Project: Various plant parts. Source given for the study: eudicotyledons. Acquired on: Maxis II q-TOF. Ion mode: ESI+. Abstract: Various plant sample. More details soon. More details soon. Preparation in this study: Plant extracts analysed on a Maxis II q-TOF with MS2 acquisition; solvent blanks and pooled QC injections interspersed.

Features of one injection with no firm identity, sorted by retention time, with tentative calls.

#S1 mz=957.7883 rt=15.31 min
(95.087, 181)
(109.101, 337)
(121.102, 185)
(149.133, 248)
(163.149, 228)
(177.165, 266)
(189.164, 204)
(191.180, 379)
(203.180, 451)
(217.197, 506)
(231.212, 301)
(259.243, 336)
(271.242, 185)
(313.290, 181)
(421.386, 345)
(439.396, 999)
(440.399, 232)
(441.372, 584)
Best ion formula, uncertain: C63H105O6+.
Peak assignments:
109.101 = C8H13+
177.165 = C13H21+
189.164 = C14H21+
191.180 = C14H23+
259.243 = C19H31+
271.242 = C20H31+
313.290 = C23H37+
441.372 = C30H49O2+

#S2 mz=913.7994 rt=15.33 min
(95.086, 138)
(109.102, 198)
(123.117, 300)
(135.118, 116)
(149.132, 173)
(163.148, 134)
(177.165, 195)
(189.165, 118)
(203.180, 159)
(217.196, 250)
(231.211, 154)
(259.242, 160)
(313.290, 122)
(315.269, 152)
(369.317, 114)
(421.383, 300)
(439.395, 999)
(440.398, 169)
Low-mass fragments fit 109.102 C8H13+, 95.086 C7H11+. No formula scored well. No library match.

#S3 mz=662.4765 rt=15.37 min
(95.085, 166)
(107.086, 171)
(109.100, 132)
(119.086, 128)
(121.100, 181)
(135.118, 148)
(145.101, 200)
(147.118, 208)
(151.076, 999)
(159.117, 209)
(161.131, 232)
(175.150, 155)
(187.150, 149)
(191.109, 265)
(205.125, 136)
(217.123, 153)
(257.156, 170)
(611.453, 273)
Low-mass fragments fit 151.076 C9H11O2+, 145.101 C11H13+, 119.086 C9H11+, 107.086 C8H11+, 95.085 C7H11+. No formula scored well. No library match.

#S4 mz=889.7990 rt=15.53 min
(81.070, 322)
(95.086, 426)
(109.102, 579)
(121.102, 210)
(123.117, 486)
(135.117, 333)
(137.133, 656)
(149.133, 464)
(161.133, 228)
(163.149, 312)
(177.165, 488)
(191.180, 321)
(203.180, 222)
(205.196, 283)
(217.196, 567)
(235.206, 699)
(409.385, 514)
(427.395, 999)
Low-mass fragments fit 95.086 C7H11+, 81.070 C6H9+. No formula scored well. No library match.

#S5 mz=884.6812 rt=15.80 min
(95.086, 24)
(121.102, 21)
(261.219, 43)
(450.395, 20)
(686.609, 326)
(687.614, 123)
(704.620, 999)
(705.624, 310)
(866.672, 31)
Tentatively the lipid HexCer 44:3;O5 (C50H93NO11, [M+H]+).
Peak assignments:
686.609 = C44H80NO4+ loss of C6H14O7
704.620 = C44H82NO5+ loss of C6H12O6

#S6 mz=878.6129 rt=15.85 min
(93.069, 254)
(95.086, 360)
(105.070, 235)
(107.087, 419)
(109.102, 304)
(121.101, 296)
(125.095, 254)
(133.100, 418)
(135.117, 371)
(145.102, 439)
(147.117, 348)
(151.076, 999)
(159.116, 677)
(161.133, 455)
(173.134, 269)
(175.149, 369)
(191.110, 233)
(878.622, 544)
Low-mass fragments fit 151.076 C9H11O2+, 105.070 C8H9+. No formula scored well. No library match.

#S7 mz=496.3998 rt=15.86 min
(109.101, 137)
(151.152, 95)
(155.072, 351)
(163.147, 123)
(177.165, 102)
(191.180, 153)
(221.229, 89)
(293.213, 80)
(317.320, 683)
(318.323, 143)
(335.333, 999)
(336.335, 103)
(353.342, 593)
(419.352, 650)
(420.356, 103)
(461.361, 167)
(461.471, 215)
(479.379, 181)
Low-mass fragments fit 109.101 C8H13+. No formula scored well. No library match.

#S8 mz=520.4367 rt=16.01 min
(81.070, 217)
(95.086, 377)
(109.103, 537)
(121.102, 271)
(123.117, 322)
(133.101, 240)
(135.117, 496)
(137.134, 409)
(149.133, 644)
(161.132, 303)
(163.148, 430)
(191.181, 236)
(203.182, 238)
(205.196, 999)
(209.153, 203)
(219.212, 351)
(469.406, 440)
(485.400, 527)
Ion C32H58NO4+, likely [M+NH4]+ of C32H54O4; structure open.

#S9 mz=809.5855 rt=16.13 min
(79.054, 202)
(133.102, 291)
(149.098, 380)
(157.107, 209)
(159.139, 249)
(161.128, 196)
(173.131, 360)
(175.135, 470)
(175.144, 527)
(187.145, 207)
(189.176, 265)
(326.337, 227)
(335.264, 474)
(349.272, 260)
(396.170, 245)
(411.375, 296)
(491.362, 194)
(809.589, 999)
Low-mass fragments fit 79.054 C6H7+. No formula scored well. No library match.

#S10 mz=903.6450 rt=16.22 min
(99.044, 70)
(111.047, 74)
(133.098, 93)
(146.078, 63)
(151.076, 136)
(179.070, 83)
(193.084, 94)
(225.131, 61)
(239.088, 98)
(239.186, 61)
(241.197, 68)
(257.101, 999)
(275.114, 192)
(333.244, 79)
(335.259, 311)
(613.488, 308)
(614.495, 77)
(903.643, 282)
Low-mass fragments fit 151.076 C9H11O2+, 99.044 C5H7O2+. No formula scored well. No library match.

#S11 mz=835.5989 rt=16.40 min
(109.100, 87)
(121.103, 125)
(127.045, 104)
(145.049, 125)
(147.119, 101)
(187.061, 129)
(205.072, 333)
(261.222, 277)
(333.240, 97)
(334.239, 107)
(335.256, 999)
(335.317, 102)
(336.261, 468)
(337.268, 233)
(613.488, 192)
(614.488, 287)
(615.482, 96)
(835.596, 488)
No formula scored well. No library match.

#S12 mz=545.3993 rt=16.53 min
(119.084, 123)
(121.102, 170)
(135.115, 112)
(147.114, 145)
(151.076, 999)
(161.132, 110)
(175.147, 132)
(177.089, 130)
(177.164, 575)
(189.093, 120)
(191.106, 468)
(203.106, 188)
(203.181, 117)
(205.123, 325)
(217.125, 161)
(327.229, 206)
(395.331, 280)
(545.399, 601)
Low-mass fragments fit 151.076 C9H11O2+. No formula scored well. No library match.

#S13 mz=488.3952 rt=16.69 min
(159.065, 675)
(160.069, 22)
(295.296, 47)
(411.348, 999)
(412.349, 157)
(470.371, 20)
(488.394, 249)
Best ion formula, uncertain: C27H54NO6+.
Peak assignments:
159.065 = C7H11O4+
411.348 = C25H47O4+ loss of C2H7NO2
488.394 = C27H54NO6+ (precursor)

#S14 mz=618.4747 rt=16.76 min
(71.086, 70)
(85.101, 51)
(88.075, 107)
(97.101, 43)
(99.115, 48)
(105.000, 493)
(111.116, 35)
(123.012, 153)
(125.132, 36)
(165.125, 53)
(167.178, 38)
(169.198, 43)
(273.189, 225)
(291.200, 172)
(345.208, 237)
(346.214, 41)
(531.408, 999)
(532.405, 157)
Best ion formula, uncertain: C34H68NO6S+.
Peak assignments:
71.086 = C5H11+
85.101 = C6H13+
88.075 = C4H10NO+
97.101 = C7H13+
105.000 = C3H5O2S+
273.189 = C15H29O2S+
291.200 = C15H31O3S+
345.208 = C18H33O4S+
531.408 = C30H59O5S+ loss of C4H9NO
532.405 = C29H58NO5S+ loss of C5H10O

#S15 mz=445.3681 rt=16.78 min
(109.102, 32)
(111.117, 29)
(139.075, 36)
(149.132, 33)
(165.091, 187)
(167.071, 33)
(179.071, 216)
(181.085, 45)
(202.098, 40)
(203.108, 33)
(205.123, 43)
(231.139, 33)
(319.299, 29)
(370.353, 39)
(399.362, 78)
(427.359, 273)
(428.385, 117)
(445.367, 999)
The ion is C29H49O3+.
Peak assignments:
109.102 = C8H13+
111.117 = C8H15+
139.075 = C8H11O2+
165.091 = C10H13O2+
179.071 = C10H11O3+
181.085 = C10H13O3+
202.098 = C13H14O2+•
205.123 = C13H17O2+
319.299 = C22H39O+ loss of C7H10O2
399.362 = C28H47O+ loss of CH2O2
445.367 = C29H49O3+ (precursor)

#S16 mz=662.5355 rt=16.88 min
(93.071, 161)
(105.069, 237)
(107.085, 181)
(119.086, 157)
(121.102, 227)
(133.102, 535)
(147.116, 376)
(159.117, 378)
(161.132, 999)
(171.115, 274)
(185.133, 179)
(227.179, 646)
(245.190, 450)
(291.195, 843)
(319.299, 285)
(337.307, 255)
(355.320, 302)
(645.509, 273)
Ion C40H72NO6+, likely [M+NH4]+ of C40H68O6; structure open.
Peak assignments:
93.071 = C7H9+
105.069 = C8H9+
107.085 = C8H11+
119.086 = C9H11+
185.133 = C14H17+
227.179 = C17H23+
245.190 = C17H25O+
291.195 = C18H27O3+
319.299 = C22H39O+
355.320 = C22H43O3+
645.509 = C40H69O6+ loss of NH3

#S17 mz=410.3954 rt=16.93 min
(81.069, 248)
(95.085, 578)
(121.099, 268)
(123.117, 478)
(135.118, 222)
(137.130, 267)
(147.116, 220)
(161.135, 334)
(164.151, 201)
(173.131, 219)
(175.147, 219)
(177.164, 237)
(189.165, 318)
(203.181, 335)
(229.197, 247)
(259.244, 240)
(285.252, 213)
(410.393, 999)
Low-mass fragments fit 95.085 C7H11+. No formula scored well. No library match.

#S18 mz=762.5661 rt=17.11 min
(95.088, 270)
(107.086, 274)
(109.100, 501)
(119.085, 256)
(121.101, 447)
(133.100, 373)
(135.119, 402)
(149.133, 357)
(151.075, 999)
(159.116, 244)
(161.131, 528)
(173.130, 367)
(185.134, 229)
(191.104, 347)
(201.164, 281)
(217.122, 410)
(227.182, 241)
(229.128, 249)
Low-mass fragments fit 119.085 C9H11+, 109.100 C8H13+, 107.086 C8H11+. No formula scored well. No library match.

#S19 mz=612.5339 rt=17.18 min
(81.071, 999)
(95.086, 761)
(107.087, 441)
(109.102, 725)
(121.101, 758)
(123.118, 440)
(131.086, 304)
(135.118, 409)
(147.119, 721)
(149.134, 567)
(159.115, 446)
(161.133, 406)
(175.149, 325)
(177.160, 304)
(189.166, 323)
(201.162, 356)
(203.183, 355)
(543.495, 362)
Low-mass fragments fit 131.086 C10H11+, 109.102 C8H13+, 95.086 C7H11+. No formula scored well. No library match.

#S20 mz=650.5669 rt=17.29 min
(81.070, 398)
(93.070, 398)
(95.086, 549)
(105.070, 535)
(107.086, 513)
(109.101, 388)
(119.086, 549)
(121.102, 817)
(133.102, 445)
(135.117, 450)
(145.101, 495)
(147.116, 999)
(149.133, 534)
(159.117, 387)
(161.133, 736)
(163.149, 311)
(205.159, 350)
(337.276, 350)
Low-mass fragments fit 145.101 C11H13+, 119.086 C9H11+, 109.101 C8H13+, 107.086 C8H11+, 105.070 C8H9+, 95.086 C7H11+, 93.070 C7H9+, 81.070 C6H9+. Ranked ion formulas (unconfirmed): C47H72N+ (score 0.11, explains 92%). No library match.

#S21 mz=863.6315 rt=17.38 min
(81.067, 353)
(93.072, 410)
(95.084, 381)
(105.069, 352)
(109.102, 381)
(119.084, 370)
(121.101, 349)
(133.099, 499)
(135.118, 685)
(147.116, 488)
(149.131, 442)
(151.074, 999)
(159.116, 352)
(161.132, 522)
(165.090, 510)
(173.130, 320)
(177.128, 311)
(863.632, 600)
Low-mass fragments fit 109.102 C8H13+. No formula scored well. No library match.

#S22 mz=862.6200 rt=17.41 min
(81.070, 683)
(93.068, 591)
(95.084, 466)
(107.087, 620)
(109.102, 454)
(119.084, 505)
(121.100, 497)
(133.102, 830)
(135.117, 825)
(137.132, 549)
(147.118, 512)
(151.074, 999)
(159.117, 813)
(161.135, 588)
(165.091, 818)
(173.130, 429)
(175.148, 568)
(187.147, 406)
Low-mass fragments fit 81.070 C6H9+. No formula scored well. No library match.

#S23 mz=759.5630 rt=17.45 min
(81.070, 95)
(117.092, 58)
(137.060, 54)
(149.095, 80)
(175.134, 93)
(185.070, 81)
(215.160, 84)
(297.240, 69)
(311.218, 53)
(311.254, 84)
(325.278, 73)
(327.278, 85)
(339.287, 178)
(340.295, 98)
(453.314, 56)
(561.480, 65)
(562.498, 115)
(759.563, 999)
Low-mass fragments fit 81.070 C6H9+. No formula scored well. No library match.

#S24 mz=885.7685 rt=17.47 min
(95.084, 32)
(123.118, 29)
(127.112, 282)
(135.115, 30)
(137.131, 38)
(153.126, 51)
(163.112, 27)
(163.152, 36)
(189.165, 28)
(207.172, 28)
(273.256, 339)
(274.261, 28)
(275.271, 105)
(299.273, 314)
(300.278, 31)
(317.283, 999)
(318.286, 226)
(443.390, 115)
Best ion formula, uncertain: C60H101O4+.
Peak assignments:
127.112 = C8H15O+
273.256 = C20H33+
299.273 = C22H35+
317.283 = C22H37O+
443.390 = C30H51O2+

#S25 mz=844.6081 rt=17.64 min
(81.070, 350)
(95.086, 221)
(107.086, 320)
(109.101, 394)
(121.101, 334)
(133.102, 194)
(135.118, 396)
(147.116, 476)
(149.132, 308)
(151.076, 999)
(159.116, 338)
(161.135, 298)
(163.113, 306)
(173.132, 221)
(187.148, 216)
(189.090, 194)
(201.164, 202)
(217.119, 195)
Low-mass fragments fit 173.132 C13H17+, 151.076 C9H11O2+, 109.101 C8H13+, 107.086 C8H11+, 95.086 C7H11+, 81.070 C6H9+. No formula scored well. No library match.
